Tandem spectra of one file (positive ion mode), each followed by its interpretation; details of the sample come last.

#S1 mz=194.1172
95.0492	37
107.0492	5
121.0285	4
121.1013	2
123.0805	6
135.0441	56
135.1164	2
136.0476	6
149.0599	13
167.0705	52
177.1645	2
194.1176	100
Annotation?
No annotation. Eluted at 589 s.

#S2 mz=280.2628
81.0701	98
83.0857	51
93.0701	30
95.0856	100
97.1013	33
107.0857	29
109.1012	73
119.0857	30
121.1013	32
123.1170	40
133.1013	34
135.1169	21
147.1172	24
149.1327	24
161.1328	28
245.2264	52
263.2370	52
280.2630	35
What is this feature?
Low-mass fragments fit 149.1327 C11H17+, 135.1169 C10H15+, 123.1170 C9H15+, 121.1013 C9H13+, 109.1012 C8H13+, 107.0857 C8H11+, 97.1013 C7H13+, 95.0856 C7H11+, 93.0701 C7H9+, 83.0857 C6H11+, 81.0701 C6H9+. Eluted at 611 s.

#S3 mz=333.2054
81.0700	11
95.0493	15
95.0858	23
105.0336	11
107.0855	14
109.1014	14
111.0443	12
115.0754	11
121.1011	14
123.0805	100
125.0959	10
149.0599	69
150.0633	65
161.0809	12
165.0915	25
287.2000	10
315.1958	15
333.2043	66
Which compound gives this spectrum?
Low-mass fragments fit 121.1011 C9H13+, 109.1014 C8H13+, 107.0855 C8H11+, 95.0858 C7H11+, 81.0700 C6H9+. Eluted at 595 s.

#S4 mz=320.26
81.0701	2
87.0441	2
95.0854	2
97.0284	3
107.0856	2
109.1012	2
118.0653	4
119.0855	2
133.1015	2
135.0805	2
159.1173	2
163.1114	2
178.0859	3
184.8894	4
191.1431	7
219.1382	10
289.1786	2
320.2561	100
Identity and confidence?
Low-mass fragments fit 159.1173 C12H15+, 133.1015 C10H13+, 119.0855 C9H11+, 118.0653 C8H8N+, 109.1012 C8H13+, 107.0856 C8H11+, 95.0854 C7H11+, 87.0441 C4H7O2+, 81.0701 C6H9+. Eluted at 605 s.

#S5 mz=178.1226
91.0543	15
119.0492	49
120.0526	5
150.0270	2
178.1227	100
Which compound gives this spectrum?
Low-mass fragments fit 91.0543 C7H7+. Eluted at 612 s.

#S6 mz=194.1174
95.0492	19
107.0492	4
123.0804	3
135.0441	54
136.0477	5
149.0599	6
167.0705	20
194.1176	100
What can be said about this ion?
Not annotated. Eluted at 595 s.

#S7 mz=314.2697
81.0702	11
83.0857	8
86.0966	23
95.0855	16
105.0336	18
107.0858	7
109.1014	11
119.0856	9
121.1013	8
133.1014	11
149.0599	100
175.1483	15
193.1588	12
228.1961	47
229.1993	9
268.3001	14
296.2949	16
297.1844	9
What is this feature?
Low-mass fragments fit 109.1014 C8H13+, 107.0858 C8H11+, 95.0855 C7H11+, 86.0966 C5H12N+, 83.0857 C6H11+, 81.0702 C6H9+. Eluted at 597 s.

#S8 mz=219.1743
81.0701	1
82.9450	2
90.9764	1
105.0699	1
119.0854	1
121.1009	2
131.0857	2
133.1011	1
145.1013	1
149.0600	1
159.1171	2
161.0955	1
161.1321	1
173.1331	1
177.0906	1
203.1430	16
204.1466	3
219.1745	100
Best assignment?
Low-mass fragments fit 161.1321 C12H17+, 159.1171 C12H15+, 145.1013 C11H13+, 133.1011 C10H13+, 131.0857 C10H11+, 121.1009 C9H13+, 119.0854 C9H11+, 105.0699 C8H9+. Eluted at 584 s.

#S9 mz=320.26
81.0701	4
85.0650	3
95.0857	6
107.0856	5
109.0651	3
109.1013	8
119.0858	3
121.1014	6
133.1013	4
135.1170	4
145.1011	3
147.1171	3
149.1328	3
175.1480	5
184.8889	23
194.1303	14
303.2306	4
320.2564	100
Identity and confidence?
Low-mass fragments fit 149.1328 C11H17+, 147.1171 C11H15+, 145.1011 C11H13+, 135.1170 C10H15+, 133.1013 C10H13+, 121.1014 C9H13+, 119.0858 C9H11+, 109.1013 C8H13+, 107.0856 C8H11+, 95.0857 C7H11+, 81.0701 C6H9+. Eluted at 612 s.

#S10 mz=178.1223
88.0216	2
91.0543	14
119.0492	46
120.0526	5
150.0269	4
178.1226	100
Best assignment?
Low-mass fragments fit 91.0543 C7H7+. Eluted at 588 s.

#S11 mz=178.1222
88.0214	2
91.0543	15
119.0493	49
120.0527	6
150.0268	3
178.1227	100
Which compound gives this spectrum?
Low-mass fragments fit 91.0543 C7H7+. Eluted at 600 s.

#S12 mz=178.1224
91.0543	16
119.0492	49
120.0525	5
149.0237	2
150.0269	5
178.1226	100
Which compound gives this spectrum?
Low-mass fragments fit 91.0543 C7H7+. Eluted at 583 s.

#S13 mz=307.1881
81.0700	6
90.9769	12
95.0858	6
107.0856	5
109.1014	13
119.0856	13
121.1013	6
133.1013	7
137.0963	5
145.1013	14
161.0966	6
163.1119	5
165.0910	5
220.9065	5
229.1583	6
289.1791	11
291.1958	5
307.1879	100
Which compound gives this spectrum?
Low-mass fragments fit 121.1013 C9H13+, 109.1014 C8H13+, 107.0856 C8H11+, 95.0858 C7H11+, 81.0700 C6H9+. Eluted at 587 s.

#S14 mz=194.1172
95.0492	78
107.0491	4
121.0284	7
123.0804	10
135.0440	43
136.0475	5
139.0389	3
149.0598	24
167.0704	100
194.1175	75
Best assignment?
Unassigned. Eluted at 583 s.

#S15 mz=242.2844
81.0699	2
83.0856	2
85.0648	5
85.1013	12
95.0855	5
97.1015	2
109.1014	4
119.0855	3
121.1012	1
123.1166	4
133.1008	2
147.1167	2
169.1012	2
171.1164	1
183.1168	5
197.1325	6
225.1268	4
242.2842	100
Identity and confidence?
Low-mass fragments fit 85.1013 C6H13+. Eluted at 586 s.

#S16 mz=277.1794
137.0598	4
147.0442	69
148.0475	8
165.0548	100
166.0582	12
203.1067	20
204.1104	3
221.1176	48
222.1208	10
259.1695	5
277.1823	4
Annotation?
Unassigned. Eluted at 602 s.

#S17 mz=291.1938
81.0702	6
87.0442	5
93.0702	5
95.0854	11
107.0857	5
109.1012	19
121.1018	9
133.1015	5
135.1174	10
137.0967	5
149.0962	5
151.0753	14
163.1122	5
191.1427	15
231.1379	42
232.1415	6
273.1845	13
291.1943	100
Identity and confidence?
Low-mass fragments fit 137.0967 C9H13O+, 135.1174 C10H15+, 133.1015 C10H13+, 121.1018 C9H13+, 109.1012 C8H13+, 107.0857 C8H11+, 95.0854 C7H11+, 93.0702 C7H9+, 87.0442 C4H7O2+, 81.0702 C6H9+. Eluted at 600 s.

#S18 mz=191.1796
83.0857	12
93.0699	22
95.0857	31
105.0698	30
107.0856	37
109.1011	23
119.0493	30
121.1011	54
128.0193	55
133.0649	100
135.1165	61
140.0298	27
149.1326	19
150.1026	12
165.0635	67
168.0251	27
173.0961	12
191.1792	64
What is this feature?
Low-mass fragments fit 149.1326 C11H17+, 135.1165 C10H15+, 121.1011 C9H13+, 109.1011 C8H13+, 107.0856 C8H11+, 105.0698 C8H9+, 95.0857 C7H11+, 93.0699 C7H9+, 83.0857 C6H11+. Eluted at 583 s.

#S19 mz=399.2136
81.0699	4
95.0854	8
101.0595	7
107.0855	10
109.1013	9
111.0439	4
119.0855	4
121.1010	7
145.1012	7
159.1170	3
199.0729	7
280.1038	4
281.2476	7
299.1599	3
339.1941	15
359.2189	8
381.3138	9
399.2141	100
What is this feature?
Low-mass fragments fit 159.1170 C12H15+, 145.1012 C11H13+, 121.1010 C9H13+, 119.0855 C9H11+, 109.1013 C8H13+, 107.0855 C8H11+, 95.0854 C7H11+, 81.0699 C6H9+. Eluted at 599 s.

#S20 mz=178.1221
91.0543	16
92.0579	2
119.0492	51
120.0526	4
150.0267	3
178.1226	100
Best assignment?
Low-mass fragments fit 91.0543 C7H7+. Eluted at 606 s.

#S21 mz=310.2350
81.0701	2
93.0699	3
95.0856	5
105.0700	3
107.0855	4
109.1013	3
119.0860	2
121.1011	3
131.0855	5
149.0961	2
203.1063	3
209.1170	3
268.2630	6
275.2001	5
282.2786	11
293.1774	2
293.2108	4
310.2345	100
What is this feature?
Low-mass fragments fit 109.1013 C8H13+, 107.0855 C8H11+, 105.0700 C8H9+, 95.0856 C7H11+, 93.0699 C7H9+, 81.0701 C6H9+. Eluted at 590 s.

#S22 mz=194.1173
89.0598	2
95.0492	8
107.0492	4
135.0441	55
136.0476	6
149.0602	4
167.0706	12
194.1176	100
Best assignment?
Unknown. Eluted at 608 s.

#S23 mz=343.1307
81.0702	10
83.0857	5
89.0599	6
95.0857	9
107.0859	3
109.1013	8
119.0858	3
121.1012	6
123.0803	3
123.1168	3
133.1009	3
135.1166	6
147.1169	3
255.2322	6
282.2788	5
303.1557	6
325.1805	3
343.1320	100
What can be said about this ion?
Low-mass fragments fit 147.1169 C11H15+, 135.1166 C10H15+, 133.1009 C10H13+, 123.1168 C9H15+, 121.1012 C9H13+, 119.0858 C9H11+, 109.1013 C8H13+, 107.0859 C8H11+, 95.0857 C7H11+, 89.0599 C4H9O2+, 83.0857 C6H11+, 81.0702 C6H9+. Eluted at 604 s.

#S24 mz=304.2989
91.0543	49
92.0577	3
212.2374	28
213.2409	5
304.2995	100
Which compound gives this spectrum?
Low-mass fragments fit 91.0543 C7H7+. Eluted at 602 s.

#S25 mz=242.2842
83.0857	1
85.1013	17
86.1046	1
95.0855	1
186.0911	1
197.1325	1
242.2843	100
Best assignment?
Low-mass fragments fit 85.1013 C6H13+. Eluted at 603 s.

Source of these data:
Source given for the study: environmental samples
MS platform: Q Exactive
Preparation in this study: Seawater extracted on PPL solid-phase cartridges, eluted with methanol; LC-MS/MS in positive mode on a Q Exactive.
Sample metadata: method: positive mode; material: seawater dissolved organic matter; extract: PPL solid-phase extraction
Dataset: Marine DOM Hawaii K-Bay Survey
